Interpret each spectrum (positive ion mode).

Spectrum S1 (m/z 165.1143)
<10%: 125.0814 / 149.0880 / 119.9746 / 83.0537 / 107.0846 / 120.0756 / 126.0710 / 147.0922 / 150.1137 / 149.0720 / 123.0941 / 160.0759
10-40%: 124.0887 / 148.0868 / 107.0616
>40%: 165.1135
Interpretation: Composition C8H13N4+; not identified further. A better scan would help confirm this. tR 14.6 min.

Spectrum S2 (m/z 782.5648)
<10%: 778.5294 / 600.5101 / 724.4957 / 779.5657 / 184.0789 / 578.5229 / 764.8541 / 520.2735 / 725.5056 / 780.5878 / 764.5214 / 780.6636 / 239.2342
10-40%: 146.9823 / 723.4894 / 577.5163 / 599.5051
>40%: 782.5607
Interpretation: Ion C42H82NNaO8P+, likely [M+Na]+ of C42H82NO8P; structure open. tR 14.6 min.
Peaks: 146.9823 C2H5NaO4P+ | 239.2342 C16H31O+ | 723.4894 C39H73NaO8P+ (C3H9N lost) | 725.5056 C39H75NaO8P+ (C3H7N lost) | 782.5607 C42H82NNaO8P+ precursor

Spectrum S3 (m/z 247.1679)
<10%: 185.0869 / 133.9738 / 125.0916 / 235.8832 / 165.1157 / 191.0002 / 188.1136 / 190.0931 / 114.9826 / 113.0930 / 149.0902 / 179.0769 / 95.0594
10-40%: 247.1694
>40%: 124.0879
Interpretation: Best ion formula, uncertain: C16H23O2+. tR 14.7 min.

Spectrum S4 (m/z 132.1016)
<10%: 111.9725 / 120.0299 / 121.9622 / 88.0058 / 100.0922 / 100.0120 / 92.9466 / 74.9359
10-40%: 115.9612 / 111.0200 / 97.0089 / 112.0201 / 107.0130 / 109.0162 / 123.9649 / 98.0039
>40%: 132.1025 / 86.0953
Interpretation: Ion C6H14NO2+, likely [M+H]+ of C6H13NO2; structure open. tR 14.7 min.

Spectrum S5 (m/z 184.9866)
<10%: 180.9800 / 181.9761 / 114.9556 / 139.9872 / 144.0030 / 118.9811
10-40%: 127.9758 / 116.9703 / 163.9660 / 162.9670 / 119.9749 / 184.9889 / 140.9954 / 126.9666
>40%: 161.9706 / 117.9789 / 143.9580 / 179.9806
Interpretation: Likely inorganic or metal-containing ion. tR 14.7 min.

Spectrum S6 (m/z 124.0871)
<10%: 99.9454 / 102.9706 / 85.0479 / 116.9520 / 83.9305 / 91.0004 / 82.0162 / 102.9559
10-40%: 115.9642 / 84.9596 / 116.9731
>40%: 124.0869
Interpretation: Likely inorganic or metal-containing ion. tR 14.7 min.

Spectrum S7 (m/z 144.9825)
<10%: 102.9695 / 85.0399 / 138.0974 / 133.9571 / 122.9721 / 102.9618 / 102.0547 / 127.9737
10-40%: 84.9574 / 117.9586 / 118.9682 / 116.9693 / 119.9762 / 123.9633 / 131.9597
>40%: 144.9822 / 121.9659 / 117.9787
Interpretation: Likely inorganic or metal-containing ion. tR 14.7 min.

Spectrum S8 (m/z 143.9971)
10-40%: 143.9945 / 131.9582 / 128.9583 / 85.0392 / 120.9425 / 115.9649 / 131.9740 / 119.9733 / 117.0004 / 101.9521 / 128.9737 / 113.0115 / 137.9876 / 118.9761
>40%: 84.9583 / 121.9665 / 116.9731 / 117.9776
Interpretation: Likely inorganic or metal-containing ion. A better scan would help confirm this. tR 14.7 min.

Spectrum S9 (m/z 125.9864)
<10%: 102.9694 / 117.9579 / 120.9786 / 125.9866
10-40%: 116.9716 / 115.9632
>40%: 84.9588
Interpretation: Likely inorganic or metal-containing ion. tR 14.7 min.

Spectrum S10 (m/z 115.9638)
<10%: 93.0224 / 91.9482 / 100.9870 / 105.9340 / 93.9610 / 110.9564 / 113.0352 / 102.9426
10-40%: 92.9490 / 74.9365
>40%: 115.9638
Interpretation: Likely inorganic or metal-containing ion. tR 14.7 min.

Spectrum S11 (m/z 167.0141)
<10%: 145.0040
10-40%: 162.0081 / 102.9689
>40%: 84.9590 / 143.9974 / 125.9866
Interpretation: Probably not a sample metabolite as such: manganese adduct ion, MnC6H10NO+. tR 14.8 min.

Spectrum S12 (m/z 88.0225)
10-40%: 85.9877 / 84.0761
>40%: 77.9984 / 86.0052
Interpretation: Composition C3H6NS+; not identified further. A better scan would help confirm this. tR 14.8 min.

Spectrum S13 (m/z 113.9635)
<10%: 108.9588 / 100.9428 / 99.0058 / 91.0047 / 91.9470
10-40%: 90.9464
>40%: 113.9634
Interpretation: Likely inorganic or metal-containing ion. tR 14.9 min.

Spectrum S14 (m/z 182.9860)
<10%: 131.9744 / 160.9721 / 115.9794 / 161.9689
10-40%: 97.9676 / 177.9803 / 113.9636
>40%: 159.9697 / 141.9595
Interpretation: Likely inorganic or metal-containing ion. tR 14.9 min.

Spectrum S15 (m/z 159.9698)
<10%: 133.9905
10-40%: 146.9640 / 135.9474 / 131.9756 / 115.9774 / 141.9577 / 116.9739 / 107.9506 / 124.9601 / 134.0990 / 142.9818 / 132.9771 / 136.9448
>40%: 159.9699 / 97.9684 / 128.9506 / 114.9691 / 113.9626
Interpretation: Likely inorganic or metal-containing ion. tR 14.9 min.

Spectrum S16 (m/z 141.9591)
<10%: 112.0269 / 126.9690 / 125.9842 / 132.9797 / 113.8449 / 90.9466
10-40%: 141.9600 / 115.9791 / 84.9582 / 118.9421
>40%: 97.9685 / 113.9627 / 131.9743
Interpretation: Likely inorganic or metal-containing ion. tR 14.9 min.

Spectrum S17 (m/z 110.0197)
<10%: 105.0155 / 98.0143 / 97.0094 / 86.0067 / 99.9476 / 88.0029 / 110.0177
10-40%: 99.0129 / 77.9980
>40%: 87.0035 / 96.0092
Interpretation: Probably not a sample metabolite as such: magnesium adduct ion, MgC2H7O2Na+. tR 14.9 min.

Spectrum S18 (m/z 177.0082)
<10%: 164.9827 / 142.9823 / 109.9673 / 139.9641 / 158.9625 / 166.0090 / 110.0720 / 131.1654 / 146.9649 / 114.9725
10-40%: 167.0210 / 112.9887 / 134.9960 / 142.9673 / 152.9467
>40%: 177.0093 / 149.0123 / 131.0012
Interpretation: Likely metal adduct ion. A better scan would help confirm this. tR 14.9 min.

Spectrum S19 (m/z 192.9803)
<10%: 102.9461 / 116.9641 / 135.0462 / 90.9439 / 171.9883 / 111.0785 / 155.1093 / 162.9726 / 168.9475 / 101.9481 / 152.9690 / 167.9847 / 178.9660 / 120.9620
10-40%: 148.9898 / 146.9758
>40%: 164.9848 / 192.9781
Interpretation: Best ion formula, uncertain: C5H5O6S+. A better scan would help confirm this. tR 14.9 min.
Peaks: 116.9641 C3HO3S+ (C2H4O3 lost) | 146.9758 C4H3O4S+ (CH2O2 lost) | 148.9898 C4H5O4S+ (CO2 lost) | 164.9848 C4H5O5S+ (CO lost) | 178.9660 C4H3O6S+ (CH2 lost) | 192.9781 C5H5O6S+ precursor

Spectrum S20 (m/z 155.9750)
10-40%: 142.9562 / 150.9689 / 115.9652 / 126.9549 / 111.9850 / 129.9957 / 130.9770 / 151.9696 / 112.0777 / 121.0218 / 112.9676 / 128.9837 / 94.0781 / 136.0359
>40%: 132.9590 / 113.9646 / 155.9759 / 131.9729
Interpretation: Likely inorganic or metal-containing ion. tR 14.9 min.

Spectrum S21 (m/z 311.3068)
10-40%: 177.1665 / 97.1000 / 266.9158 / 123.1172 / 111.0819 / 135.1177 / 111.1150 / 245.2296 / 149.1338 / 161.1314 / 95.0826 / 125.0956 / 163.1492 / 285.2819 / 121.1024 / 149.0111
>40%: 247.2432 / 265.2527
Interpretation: Small ions: 123.1172 C9H15+, 111.1150 C8H15+, 111.0819 C7H11O+, 97.1000 C7H13+. tR 15.0 min.

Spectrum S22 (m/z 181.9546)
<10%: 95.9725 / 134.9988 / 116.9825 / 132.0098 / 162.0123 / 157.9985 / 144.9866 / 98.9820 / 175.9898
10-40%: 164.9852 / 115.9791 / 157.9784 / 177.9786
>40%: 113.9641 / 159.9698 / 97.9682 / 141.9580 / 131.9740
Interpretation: Likely inorganic or metal-containing ion. tR 15.0 min.

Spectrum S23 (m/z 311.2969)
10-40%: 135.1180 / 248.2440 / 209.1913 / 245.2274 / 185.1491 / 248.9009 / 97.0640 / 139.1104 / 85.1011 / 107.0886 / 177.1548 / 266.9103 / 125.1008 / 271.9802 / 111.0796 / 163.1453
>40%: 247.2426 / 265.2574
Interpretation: Ion C20H39O2+, likely [M+H]+ of C20H38O2; structure open. Much of the strong signal is not assigned to this ion. tR 15.0 min.

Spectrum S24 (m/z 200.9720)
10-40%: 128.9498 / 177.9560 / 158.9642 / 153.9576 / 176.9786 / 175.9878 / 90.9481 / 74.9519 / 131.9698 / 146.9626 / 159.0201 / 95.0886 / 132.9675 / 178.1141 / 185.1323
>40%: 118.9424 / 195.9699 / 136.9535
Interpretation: Likely inorganic or metal-containing ion. A better scan would help confirm this. tR 15.0 min.

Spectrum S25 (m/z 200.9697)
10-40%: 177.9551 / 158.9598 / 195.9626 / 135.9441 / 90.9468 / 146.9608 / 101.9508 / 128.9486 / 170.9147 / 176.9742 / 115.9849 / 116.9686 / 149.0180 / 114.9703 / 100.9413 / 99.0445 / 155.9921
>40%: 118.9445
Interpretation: Likely inorganic or metal-containing ion. A better scan would help confirm this. tR 15.0 min.

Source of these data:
Species: Mus musculus
Instrument: maXis
Genotype: Cd8a knockout
Treatment: high-fat diet
Method: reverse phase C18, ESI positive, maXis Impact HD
Time: 6 months
Strain: C57Bl/6
Extract: ethanol-water (9:1)
Health: NASH, obesity, CD8KO
Antibiotics: none
Material: feces
Dataset: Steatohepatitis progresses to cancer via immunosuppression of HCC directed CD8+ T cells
